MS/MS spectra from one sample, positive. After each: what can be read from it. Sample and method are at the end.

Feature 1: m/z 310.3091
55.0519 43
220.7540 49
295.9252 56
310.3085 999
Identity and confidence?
Ion formula probably C20H40NO+. Possibly formed in the source. Retention 621 s.

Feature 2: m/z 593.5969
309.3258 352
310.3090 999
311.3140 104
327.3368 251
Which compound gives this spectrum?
[M+H]+ of C38H76N2O2; probably CCCCCCCCCCCCCCCCCC(=O)NCCNC(=O)CCCCCCCCCCCCCCCCC or a near isomer. Estimated probability 0.75. Retention 622 s.
Peaks: 327.3368 C20H43N2O+; 310.3090 C20H40NO+; 309.3258 C20H41N2+
Structure candidates for C38H76N2O2 [M+H]+, most likely first: CCCCCCCCCCCCCCCCCC(=O)NCCNC(=O)CCCCCCCCCCCCCCCCC: 0.75; other: 0.25

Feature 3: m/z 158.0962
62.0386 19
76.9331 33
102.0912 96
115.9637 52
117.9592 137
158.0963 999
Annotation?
Likely inorganic or metal-containing ion. A better scan would help confirm this. Estimated probability 0.78. Retention 626 s.

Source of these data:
Source: Mus musculus
Mass spectrometer: Q Exactive
This injection: treatment: BBS (control); method: C18 reverse phase, positive mode, Q Exactive; strain: C57BL/6N; material: stool; latitude and longitude as deposited: 42.06 N, 87.67 W; extract: methanol-water (1:1); time: post stress; sleep: ad libitum
Dataset: ONR Primary - Stool
